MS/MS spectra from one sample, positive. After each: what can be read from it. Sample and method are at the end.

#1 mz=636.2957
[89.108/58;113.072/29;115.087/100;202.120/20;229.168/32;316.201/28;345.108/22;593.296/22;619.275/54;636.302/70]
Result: Fragments with one fitting formula: 113.072 C5H9N2O+, 89.108 C4H13N2+. No confident formula. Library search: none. Retention time: 1.1 min.

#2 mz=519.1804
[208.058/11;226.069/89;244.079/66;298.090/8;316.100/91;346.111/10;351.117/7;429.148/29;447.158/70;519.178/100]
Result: [M+Na]+ of C19H32N2O13, probably (NAG)(NAM)-None, CC(=O)NC1C(OC2C(CO)OC(O)C(NC(C)=O)C2OC(C)C(=O)O)OC(CO)C(O)C1O. Retention time: 1.1 min.
Chance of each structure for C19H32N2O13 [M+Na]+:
0.75 (NAG)(NAM)-None, CC(=O)NC1C(OC2C(CO)OC(O)C(NC(C)=O)C2OC(C)C(=O)O)OC(CO)C(O)C1O
0.10 CC(=O)NC(C=O)C(OC(C)C(=O)O)C(OC1OC(CO)C(O)C(O)C1NC(C)=O)C(O)CO
0.03 beta-MurNAc-(1->4)-GlcpNAc, CC(=O)NC1C(O)OC(CO)C(OC2OC(CO)C(O)C(OC(C)C(=O)O)C2NC(C)=O)C1O
0.12 none of these
Peaks:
519.178 = C19H32N2NaO13+ (precursor)
447.158 = C16H28N2NaO11+ (C3H4O2 lost)
351.117 = C14H20N2NaO7+ (C5H12O6 lost)
346.111 = C12H21NNaO9+ (C7H11NO4 lost)
316.100 = C11H19NNaO8+
298.090 = C11H17NNaO7+
244.079 = C8H15NNaO6+
226.069 = C8H13NNaO5+
208.058 = C8H11NNaO4+

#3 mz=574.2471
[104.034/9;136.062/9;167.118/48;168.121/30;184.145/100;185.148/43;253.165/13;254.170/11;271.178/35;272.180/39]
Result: Fragments with one fitting formula: 167.118 C9H15N2O+, 104.034 C3H6NO3+. No confident formula. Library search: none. Retention time: 1.2 min.

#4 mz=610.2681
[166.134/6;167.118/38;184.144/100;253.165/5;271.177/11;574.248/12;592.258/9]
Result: Losses from the precursor: 2 H2O to 574.248. Fragments with one fitting formula: 167.118 C9H15N2O+. Candidate ion formulas, none certain: C22H40N7O13+ 0.31. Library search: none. Retention time: 1.2 min.

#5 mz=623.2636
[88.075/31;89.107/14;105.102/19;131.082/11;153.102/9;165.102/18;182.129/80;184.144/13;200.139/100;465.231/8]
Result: Fragments with one fitting formula: 165.102 C9H13N2O+, 153.102 C8H13N2O+, 131.082 C5H11N2O2+, 105.102 C4H13N2O+, 89.107 C4H13N2+, 88.075 C4H10NO+. Candidate ion formulas, none certain: C22H39N8O13+ 0.14. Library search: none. Retention time: 1.2 min.

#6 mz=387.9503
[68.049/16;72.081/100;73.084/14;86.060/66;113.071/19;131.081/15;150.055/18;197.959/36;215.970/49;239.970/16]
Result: Fragments with one fitting formula: 131.081 C5H11N2O2+, 113.071 C5H9N2O+, 86.060 C4H8NO+, 72.081 C4H10N+, 68.049 C4H6N+. No confident formula. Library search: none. Retention time: 1.3 min.

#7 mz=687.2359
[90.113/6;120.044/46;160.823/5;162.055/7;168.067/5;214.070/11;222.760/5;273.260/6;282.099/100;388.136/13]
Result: Candidate ion formulas, none certain: C35H38F3N2O7S+ 0.38. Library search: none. Retention time: 1.3 min.

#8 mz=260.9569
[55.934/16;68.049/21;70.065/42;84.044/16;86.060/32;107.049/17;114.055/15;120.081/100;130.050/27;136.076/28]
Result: No confident formula. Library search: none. Retention time: 1.3 min.

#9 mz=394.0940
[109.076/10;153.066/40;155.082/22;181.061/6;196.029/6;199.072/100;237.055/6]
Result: Fragments with one fitting formula: 155.082 C7H11N2O2+, 153.066 C7H9N2O2+, 109.076 C6H9N2+. No confident formula. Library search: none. Retention time: 1.7 min.

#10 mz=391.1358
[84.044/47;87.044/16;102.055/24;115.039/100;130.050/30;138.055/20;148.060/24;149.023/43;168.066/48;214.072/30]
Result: Candidate ion formulas, none certain: C15H23N2O10+ 0.63; C16H27N2O5S2+ 0.12. If right, neutral C15H22N2O10, [M+H]+. Under C15H23N2O10+: peaks explained: 214.072 C9H12NO5+, 168.066 C8H10NO3+, 149.023 C8H5O3+, 148.060 C5H10NO4+, 138.055 C7H8NO2+, 130.050 C5H8NO3+, 115.039 C5H7O3+, 102.055 C4H8NO2+, 87.044 C4H7O2+, 84.044 C4H6NO+. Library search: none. Retention time: 2.0 min.

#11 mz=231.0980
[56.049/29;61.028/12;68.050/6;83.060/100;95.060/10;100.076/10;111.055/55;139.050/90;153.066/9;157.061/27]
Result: Best ion formula, uncertain: C9H15N2O5+. Retention time: 2.1 min.
Peaks:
157.061 = C6H9N2O3+ (C3H6O2 lost)
153.066 = C7H9N2O2+ (C2H6O3 lost)
139.050 = C6H7N2O2+ (C3H8O3 lost)
111.055 = C5H7N2O+ (C4H8O4 lost)
100.076 = C5H10NO+ (C4H5NO4 lost)
95.060 = C5H7N2+ (C4H8O5 lost)
83.060 = C4H7N2+ (C5H8O5 lost)
68.050 = C4H6N+ (C5H9NO5 lost)
61.028 = C2H5O2+ (C7H10N2O3 lost)
56.049 = C3H6N+ (C6H9NO5 lost)

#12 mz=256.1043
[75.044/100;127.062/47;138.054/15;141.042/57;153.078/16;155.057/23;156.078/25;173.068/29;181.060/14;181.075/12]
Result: Likely formula C9H13N5O4 ([M+H]+, ion C9H14N5O4+). Retention time: 2.2 min.
Peaks:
181.060 = C8H9N2O3+ (CH5N3O lost)
155.057 = C7H9NO3+•
138.054 = C7H8NO2+ (C2H6N4O2 lost)
127.062 = C4H7N4O+ (C5H7NO3 lost)
75.044 = C3H7O2+ (C6H7N5O2 lost)

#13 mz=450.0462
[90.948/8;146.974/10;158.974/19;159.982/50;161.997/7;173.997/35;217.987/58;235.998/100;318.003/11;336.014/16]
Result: Reads as inorganic or metal-containing ion. Retention time: 2.2 min.

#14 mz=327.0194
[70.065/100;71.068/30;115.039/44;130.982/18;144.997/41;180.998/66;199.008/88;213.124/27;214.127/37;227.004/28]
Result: Fragments with one fitting formula: 115.039 C5H7O3+, 70.065 C4H8N+. No confident formula. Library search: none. Retention time: 2.2 min.

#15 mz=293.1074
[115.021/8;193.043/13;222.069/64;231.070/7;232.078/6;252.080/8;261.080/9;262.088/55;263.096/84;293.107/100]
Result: Losses from the precursor: CH2O to 263.096, CH4O to 261.080. Candidate ion formulas, none certain: C13H17N4O2S+ 0.61. If right, neutral C13H16N4O2S, [M+H]+. Under C13H17N4O2S+: assigned ions: 263.096 C12H15N4OS+, 261.080 C12H13N4OS+, 252.080 C11H14N3O2S+, 231.070 C11H11N4S+, 222.069 C10H12N3OS+, 193.043 C9H9N2OS+, 115.021 C5H7OS+. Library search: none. Retention time: 2.2 min.

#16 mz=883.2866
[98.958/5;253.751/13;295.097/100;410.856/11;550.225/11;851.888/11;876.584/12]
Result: [2M+H]+ of C19H19N7O6; best candidate, uncertain: folic acid, Nc1nc(=O)c2nc(CNc3ccc(C(=O)NC(CCC(=O)O)C(=O)O)cc3)cnc2[nH]1. Another ion of the same compound would help confirm this. Retention time: 2.5 min.

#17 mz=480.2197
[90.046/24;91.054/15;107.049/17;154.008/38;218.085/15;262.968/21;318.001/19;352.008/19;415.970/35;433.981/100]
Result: Fragments with one fitting formula: 107.049 C7H7O+, 91.054 C7H7+. No confident formula. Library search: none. Retention time: 2.7 min.

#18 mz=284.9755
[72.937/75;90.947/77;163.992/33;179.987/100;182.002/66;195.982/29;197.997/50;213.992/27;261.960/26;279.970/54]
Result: Reads as inorganic or metal-containing ion. Retention time: 2.7 min.

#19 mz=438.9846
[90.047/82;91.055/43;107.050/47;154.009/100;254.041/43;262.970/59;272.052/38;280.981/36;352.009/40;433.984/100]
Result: Fragments with one fitting formula: 107.050 C7H7O+, 91.055 C7H7+. No confident formula. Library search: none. Retention time: 2.7 min.

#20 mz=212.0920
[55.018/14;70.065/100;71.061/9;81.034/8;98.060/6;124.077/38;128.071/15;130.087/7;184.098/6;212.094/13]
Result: Best ion formula, uncertain: C10H14NO4+. Retention time: 3.1 min.
Peaks:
212.094 = C10H14NO4+ (precursor)
130.087 = C6H12NO2+ (C4H2O2 lost)
128.071 = C6H10NO2+ (C4H4O2 lost)
124.077 = C7H10NO+ (C3H4O3 lost)
98.060 = C5H8NO+ (C5H6O3 lost)
81.034 = C5H5O+ (C5H9NO3 lost)
70.065 = C4H8N+ (C6H6O4 lost)
55.018 = C3H3O+ (C7H11NO3 lost)

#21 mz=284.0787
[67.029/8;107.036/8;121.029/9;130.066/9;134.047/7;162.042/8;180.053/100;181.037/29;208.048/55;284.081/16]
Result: Likely formula C13H9N5O3 ([M+H]+, ion C13H10N5O3+). Retention time: 3.3 min.

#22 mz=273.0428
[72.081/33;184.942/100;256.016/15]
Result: Losses from the precursor: NH3 to 256.016. Fragments with one fitting formula: 72.081 C4H10N+. No confident formula. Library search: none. Retention time: 4.0 min.

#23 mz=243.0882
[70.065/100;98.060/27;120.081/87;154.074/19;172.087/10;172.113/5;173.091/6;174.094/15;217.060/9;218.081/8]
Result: Likely formula C12H10N4O2 ([M+H]+, ion C12H11N4O2+). Retention time: 4.9 min.

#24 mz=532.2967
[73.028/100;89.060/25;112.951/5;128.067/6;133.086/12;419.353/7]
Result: Likely formula C22H42O13 ([M+NH4]+, ion C22H46NO13+). Class: Carboxylic acids and derivatives. Retention time: 5.2 min.
Chance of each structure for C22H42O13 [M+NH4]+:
0.18 O=C(O)CCOCCOCCOCCOCCOCCOCCOCCOCCOCCC(=O)O
0.09 O=COCCOCCOCCOCCOCCOCCOCCOCCOCCOCCOC=O (in silico)
0.03 O=CC(=O)OCCOCCOCCOCCOCCOCCOCCOCCOCCOCCO (in silico)
0.70 none of these
Peaks:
89.060 = C4H9O2+
73.028 = C3H5O2+

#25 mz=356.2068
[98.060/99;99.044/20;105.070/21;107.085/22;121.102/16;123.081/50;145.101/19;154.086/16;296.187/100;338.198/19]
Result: The ion is C18H30NO6+. Retention time: 6.0 min.
Peaks:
154.086 = C8H12NO2+
145.101 = C11H13+
123.081 = C8H11O+
121.102 = C9H13+
107.085 = C8H11+
105.070 = C8H9+
99.044 = C5H7O2+
98.060 = C5H8NO+

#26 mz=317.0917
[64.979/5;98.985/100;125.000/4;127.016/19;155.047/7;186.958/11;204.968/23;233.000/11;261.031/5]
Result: Likely formula C10H22O7P2 ([M+H]+, ion C10H23O7P2+). Retention time: 6.2 min.
Chance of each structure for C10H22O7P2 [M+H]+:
0.14 2-diethoxyphosphorylethenyl diethyl phosphate, CCOP(=O)(C=COP(=O)(OCC)OCC)OCC
0.08 1-diethoxyphosphorylethenyl diethyl phosphate, C=C(OP(=O)(OCC)OCC)P(=O)(OCC)OCC
0.06 CCOP(=O)(OCC)C(=CO)P(=O)(OCC)OCC (in silico)
0.72 none of these
Peaks:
155.047 = C4H12O4P+ (C6H11O3P lost)
127.016 = C2H8O4P+ (C8H15O3P lost)
125.000 = C2H6O4P+ (C8H17O3P lost)
98.985 = H4O4P+

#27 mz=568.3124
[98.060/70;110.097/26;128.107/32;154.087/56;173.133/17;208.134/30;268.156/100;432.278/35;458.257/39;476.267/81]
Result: Likely formula C29H45NO10 ([M+H]+, ion C29H46NO10+). Retention time: 6.7 min.

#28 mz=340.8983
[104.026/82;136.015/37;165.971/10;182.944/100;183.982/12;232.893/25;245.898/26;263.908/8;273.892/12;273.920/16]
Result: Reads as inorganic or metal-containing ion. Retention time: 7.1 min.

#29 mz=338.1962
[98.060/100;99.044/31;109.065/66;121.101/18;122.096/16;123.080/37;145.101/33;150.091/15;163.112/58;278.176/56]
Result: [M+H]+ of C18H27NO5, probably CC(=O)OC(C)C=CC(=O)NC1CCC(CC=C(C)C=O)OC1C. Retention time: 7.1 min.
Chance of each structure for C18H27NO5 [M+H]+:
0.71 CC(=O)OC(C)C=CC(=O)NC1CCC(CC=C(C)C=O)OC1C
0.05 C=CC(C)=CCC1OCC(NC(=O)C=CC(C)OC(C)=O)C(C)O1
0.24 none of these
Peaks:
163.112 = C11H15O+ (C7H13NO4 lost)
150.091 = C9H12NO+ (C9H16O4 lost)
145.101 = C11H13+ (C7H15NO5 lost)
123.080 = C8H11O+
122.096 = C8H12N+
121.101 = C9H13+
109.065 = C7H9O+
99.044 = C5H7O2+
98.060 = C5H8NO+

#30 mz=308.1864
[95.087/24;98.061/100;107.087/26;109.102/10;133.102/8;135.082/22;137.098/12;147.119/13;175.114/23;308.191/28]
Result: No confident formula. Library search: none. Retention time: 7.1 min.

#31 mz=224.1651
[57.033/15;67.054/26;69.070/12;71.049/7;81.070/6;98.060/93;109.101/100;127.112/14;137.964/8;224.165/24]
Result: Likely formula C13H21NO2 ([M+H]+, ion C13H22NO2+). Retention time: 7.2 min.
Peaks:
224.165 = C13H22NO2+ (precursor)
127.112 = C8H15O+ (C5H7NO lost)
109.101 = C8H13+ (C5H9NO2 lost)
98.060 = C5H8NO+ (C8H14O lost)
81.070 = C6H9+ (C7H13NO2 lost)
71.049 = C4H7O+ (C9H15NO lost)
69.070 = C5H9+ (C8H13NO2 lost)
67.054 = C5H7+ (C8H15NO2 lost)
57.033 = C3H5O+ (C10H17NO lost)

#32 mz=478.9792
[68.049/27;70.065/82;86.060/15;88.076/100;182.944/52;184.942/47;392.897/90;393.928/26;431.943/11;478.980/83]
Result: Fragments with one fitting formula: 88.076 C4H10NO+, 86.060 C4H8NO+, 70.065 C4H8N+, 68.049 C4H6N+. No confident formula. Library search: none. Retention time: 7.2 min.

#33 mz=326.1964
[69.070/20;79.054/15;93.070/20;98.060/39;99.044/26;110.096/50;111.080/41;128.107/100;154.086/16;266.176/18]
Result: Likely formula C17H27NO5 ([M+H]+, ion C17H28NO5+). Retention time: 7.4 min.
Peaks:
266.176 = C15H24NO3+ (C2H4O2 lost)
154.086 = C8H12NO2+ (C9H16O3 lost)
128.107 = C7H14NO+ (C10H14O4 lost)
111.080 = C7H11O+
110.096 = C7H12N+
99.044 = C5H7O2+
98.060 = C5H8NO+
93.070 = C7H9+
79.054 = C6H7+
69.070 = C5H9+

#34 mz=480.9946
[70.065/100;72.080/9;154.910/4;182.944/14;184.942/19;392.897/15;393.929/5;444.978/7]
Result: Fragments with one fitting formula: 72.080 C4H10N+, 70.065 C4H8N+. No confident formula. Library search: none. Retention time: 7.9 min.

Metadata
Organism or sample type: Burkholderia
Instrument: Orbitrap ID-X
Preparation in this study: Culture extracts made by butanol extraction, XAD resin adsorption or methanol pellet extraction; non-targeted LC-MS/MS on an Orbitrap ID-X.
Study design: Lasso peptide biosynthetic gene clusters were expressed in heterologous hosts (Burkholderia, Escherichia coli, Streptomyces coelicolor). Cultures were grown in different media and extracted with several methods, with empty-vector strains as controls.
Method: Orbitrap ID-X LC-MS/MS
Extract: methanol pellet extraction
Dataset: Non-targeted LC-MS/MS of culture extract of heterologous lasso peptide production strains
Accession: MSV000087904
